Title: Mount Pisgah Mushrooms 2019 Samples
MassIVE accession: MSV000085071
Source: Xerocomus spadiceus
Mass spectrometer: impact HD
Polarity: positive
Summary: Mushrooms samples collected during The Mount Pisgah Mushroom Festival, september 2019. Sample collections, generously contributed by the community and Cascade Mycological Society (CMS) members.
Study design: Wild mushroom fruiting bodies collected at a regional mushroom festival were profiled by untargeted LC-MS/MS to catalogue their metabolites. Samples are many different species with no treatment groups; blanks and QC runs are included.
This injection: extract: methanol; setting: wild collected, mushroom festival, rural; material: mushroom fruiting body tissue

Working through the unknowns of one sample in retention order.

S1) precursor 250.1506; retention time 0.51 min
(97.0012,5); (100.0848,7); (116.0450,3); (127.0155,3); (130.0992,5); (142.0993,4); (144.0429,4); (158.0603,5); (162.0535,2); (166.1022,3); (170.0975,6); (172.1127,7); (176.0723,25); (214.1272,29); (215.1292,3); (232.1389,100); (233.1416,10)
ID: Mass differences fit H2O to 232.1389.

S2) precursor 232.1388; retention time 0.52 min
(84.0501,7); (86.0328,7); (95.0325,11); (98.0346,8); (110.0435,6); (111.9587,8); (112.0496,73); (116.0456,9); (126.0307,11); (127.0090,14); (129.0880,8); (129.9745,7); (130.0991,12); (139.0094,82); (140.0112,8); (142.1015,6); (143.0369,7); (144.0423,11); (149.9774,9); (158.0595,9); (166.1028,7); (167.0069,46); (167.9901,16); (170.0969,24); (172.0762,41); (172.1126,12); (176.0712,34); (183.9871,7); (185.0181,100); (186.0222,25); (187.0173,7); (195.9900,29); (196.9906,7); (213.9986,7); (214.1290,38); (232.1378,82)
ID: Fragments with one fitting formula: 98.0346 C3H4N3O+.

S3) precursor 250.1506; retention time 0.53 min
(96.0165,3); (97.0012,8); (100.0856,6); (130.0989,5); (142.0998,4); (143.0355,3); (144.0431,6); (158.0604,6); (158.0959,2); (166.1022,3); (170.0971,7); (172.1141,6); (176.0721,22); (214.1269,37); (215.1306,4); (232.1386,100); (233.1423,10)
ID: Mass differences fit H2O to 232.1386.

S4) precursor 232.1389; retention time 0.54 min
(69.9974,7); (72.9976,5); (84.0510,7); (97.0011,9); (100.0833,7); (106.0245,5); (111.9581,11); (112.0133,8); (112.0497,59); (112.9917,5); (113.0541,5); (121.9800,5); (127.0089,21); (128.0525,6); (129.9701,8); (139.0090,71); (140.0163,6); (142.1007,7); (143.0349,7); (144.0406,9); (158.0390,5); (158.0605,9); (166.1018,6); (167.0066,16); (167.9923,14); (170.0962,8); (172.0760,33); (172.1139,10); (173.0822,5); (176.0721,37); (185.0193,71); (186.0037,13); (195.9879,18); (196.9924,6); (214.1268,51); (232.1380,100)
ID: Mass differences fit H2O to 214.1268. Fragments with one fitting formula: 112.0497 C4H6N3O+.

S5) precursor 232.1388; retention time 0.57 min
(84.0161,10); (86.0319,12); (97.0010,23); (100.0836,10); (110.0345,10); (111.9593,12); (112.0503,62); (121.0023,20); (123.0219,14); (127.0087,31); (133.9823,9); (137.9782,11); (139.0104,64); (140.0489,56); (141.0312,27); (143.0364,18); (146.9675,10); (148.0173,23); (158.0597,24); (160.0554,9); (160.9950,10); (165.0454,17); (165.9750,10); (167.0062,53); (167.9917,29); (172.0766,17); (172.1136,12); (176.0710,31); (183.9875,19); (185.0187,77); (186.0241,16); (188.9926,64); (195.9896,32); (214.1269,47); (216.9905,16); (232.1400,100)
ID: Mass differences fit H2O to 214.1269. Fragments with one fitting formula: 112.0503 C4H6N3O+.

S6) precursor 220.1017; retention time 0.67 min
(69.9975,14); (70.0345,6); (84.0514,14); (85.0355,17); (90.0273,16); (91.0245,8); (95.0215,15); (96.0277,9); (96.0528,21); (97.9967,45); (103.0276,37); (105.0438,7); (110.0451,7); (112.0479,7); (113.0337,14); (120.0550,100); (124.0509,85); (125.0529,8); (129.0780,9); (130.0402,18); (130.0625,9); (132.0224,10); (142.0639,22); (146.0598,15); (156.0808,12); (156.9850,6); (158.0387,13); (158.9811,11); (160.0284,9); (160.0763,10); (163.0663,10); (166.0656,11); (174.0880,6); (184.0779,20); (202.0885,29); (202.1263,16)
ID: Fragments with one fitting formula: 113.0337 C4H5N2O2+.

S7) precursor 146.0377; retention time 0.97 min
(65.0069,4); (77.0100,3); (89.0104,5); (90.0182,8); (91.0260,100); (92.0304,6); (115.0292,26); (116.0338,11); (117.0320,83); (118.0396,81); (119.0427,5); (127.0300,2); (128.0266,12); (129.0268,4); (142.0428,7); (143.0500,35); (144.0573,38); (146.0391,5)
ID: Mass differences fit H2O to 128.0266.

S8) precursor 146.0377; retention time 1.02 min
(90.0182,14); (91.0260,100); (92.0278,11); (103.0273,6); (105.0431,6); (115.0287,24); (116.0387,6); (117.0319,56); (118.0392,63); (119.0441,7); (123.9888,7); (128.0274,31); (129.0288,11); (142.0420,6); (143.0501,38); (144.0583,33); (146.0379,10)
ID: Mass differences fit H2O to 128.0274.
